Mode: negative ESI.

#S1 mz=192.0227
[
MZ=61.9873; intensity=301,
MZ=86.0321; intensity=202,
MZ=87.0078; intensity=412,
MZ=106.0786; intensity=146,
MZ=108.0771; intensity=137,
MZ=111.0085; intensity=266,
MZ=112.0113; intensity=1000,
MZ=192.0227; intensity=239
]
The ion is C6H7O7-. The selected precursor is its M+1 isotope peak. RT = 3.6 min Energy setting: 57.

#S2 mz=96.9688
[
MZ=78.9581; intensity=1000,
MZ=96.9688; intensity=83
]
Ion formula probably CH2ClO3-. A better scan would help confirm this. Estimated probability 0.79. RT = 3.5 min Energy setting: 57.
Assigned peaks: m/z 78.9581 CClO2- loss of H2O; m/z 96.9688 precursor

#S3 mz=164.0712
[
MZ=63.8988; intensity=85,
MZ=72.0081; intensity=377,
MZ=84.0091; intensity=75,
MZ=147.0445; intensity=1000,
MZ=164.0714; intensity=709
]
[M-H]- of C9H11NO2; best candidate, uncertain: Phenylalanine, NC(Cc1ccccc1)C(=O)O. Class: Carboxylic acids and derivatives. Estimated probability 0.58. RT = 3.6 min Energy setting: 57.
Chance of each structure for C9H11NO2 [M-H]-: 0.58 Phenylalanine, NC(Cc1ccccc1)C(=O)O; 0.42 something else
Assigned peaks: m/z 72.0081 C2H2NO2- loss of C7H8; m/z 84.0091 C3H2NO2- loss of C6H8; m/z 147.0445 C9H7O2- loss of NH3; m/z 164.0714 precursor

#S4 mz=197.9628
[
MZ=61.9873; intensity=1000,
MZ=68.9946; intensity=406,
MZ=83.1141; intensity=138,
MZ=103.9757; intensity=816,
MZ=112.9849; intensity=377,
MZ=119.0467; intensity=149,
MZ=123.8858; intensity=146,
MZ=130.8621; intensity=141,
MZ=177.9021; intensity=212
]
Probably not a sample metabolite as such: salt cluster ion, C2NO5F3Na-. Estimated probability 0.97. RT = 3.6 min Energy setting: 57.

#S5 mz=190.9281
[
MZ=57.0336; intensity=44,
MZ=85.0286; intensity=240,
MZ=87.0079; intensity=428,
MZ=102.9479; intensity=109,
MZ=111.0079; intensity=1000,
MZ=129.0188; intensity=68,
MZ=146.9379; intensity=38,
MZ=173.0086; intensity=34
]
Reads as inorganic or metal-containing ion. A better scan would help confirm this. Estimated probability 0.78. The spectrum may be mixed. RT = 3.5 min Energy setting: 57.

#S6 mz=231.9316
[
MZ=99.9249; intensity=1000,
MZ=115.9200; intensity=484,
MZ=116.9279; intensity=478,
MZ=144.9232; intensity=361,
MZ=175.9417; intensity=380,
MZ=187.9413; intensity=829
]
Reads as inorganic or metal-containing ion. Estimated probability 0.80. RT = 3.5 min Energy setting: 57.

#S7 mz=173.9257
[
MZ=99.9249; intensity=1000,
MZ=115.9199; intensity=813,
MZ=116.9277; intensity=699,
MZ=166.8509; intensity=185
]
Reads as metal adduct ion. Estimated probability 0.86. RT = 3.5 min Energy setting: 57.

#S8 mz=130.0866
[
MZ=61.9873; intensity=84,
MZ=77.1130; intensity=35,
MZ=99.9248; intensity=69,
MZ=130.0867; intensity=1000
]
Ion formula probably C6H12NO2-. RT = 3.6 min Energy setting: 57.

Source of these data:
Instrument: Thermo Q Exactive HF hybrid Orbitrap
Study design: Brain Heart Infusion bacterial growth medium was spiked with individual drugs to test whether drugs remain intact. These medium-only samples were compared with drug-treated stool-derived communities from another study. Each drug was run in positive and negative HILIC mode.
Dose: 20 µM
Material: bacterial growth medium
Treatment: Aripiprazole
Medium: Brain Heart Infusion
Run type: medium control
Dataset: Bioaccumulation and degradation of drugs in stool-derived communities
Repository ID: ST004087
